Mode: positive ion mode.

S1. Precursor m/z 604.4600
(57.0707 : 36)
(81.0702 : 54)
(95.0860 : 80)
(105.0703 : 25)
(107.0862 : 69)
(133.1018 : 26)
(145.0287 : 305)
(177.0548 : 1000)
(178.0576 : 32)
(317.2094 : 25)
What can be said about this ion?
By mass alone: 107.0862 C8H11+, 95.0860 C7H11+, 81.0702 C6H9+. tR 526 s.

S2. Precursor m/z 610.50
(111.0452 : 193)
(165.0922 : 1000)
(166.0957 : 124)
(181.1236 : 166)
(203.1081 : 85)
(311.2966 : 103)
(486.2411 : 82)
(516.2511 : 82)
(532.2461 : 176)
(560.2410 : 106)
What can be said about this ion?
No confident match or formula. tR 563 s.

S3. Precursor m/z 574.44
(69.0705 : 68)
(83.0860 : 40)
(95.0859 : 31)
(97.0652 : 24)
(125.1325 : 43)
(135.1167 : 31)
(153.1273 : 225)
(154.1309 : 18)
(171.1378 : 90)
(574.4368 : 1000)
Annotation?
By mass alone: 125.1325 C9H17+, 97.0652 C6H9O+, 95.0859 C7H11+, 83.0860 C6H11+, 69.0705 C5H9+. tR 490 s.

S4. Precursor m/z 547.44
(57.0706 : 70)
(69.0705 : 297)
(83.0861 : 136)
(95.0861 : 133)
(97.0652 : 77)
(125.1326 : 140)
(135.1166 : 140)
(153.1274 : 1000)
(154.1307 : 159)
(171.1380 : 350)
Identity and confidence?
By mass alone: 125.1326 C9H17+, 97.0652 C6H9O+, 95.0861 C7H11+, 83.0861 C6H11+, 69.0705 C5H9+, 57.0706 C4H9+. tR 493 s.

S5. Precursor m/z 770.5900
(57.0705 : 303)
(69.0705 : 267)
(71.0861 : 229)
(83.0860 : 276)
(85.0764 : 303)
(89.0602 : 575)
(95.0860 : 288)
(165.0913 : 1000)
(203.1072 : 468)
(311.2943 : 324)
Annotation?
By mass alone: 95.0860 C7H11+, 89.0602 C4H9O2+, 85.0764 C4H9N2+, 83.0860 C6H11+, 71.0861 C5H11+, 69.0705 C5H9+, 57.0705 C4H9+. tR 534 s.

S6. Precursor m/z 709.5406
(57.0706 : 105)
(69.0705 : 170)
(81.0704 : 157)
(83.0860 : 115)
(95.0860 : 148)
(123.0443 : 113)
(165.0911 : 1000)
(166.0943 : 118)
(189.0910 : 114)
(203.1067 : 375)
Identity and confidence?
By mass alone: 123.0443 C7H7O2+, 95.0860 C7H11+, 83.0860 C6H11+, 81.0704 C6H9+, 69.0705 C5H9+, 57.0706 C4H9+. tR 533 s.

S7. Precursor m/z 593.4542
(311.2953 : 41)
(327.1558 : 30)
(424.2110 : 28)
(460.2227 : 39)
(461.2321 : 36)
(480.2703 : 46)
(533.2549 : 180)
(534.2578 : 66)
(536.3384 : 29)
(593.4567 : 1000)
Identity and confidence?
Unassigned. tR 598 s.

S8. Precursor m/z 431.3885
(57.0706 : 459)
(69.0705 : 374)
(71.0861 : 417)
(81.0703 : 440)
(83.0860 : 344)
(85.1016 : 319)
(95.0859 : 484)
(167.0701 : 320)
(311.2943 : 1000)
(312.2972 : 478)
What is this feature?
By mass alone: 95.0859 C7H11+, 85.1016 C6H13+, 83.0860 C6H11+, 81.0703 C6H9+, 71.0861 C5H11+, 69.0705 C5H9+, 57.0706 C4H9+. tR 496 s.

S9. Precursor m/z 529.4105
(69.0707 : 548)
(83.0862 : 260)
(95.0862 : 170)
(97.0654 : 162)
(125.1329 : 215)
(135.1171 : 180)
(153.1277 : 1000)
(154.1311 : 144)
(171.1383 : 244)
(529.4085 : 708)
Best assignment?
By mass alone: 171.1383 C10H19O2+, 153.1277 C10H17O+, 125.1329 C9H17+, 97.0654 C6H9O+, 95.0862 C7H11+, 83.0862 C6H11+, 69.0707 C5H9+. tR 491 s.

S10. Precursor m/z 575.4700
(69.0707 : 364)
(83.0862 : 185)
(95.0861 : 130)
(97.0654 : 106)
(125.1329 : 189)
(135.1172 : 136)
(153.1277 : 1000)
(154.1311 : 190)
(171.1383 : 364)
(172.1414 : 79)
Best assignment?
By mass alone: 153.1277 C10H17O+, 125.1329 C9H17+, 97.0654 C6H9O+, 95.0861 C7H11+, 83.0862 C6H11+, 69.0707 C5H9+. tR 492 s.

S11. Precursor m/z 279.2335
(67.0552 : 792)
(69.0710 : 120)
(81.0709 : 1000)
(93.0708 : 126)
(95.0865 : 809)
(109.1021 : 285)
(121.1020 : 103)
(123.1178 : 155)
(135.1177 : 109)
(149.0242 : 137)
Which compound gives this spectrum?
By mass alone: 109.1021 C8H13+, 95.0865 C7H11+, 93.0708 C7H9+. tR 506 s.

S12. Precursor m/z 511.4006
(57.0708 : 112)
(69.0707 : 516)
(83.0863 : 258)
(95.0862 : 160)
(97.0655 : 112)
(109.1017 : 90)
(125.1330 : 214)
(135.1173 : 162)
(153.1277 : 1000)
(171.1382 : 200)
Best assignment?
By mass alone: 153.1277 C10H17O+, 125.1330 C9H17+, 109.1017 C8H13+, 97.0655 C6H9O+, 95.0862 C7H11+, 83.0863 C6H11+, 69.0707 C5H9+, 57.0708 C4H9+. tR 492 s.

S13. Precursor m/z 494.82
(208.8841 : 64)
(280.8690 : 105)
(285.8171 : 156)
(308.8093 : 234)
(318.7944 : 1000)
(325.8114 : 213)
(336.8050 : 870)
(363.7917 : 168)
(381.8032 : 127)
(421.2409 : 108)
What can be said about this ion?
Likely inorganic or metal-containing ion. tR 563 s.

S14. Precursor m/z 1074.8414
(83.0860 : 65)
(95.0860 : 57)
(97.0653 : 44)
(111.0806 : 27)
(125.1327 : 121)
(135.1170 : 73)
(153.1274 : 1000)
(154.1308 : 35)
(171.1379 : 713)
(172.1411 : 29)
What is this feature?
By mass alone: 125.1327 C9H17+, 95.0860 C7H11+, 83.0860 C6H11+. tR 492 s.

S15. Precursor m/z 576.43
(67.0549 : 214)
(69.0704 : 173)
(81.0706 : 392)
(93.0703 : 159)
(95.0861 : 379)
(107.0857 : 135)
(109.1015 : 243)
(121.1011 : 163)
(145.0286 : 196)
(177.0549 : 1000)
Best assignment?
By mass alone: 109.1015 C8H13+, 107.0857 C8H11+, 95.0861 C7H11+, 93.0703 C7H9+, 81.0706 C6H9+, 69.0704 C5H9+, 67.0549 C5H7+. tR 502 s.

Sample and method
Organism or sample type: Euphorbiaceae
Mass spectrometer: Q-Exactive Plus
Preparation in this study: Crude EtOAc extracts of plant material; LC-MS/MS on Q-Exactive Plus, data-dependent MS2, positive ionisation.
Method: Q-Exactive Plus, ddMS2, positive mode
Extract: ethyl acetate
Setting: New Caledonia
Material: plant crude extract
Project: New Caledonian Euphorbiaceae part2
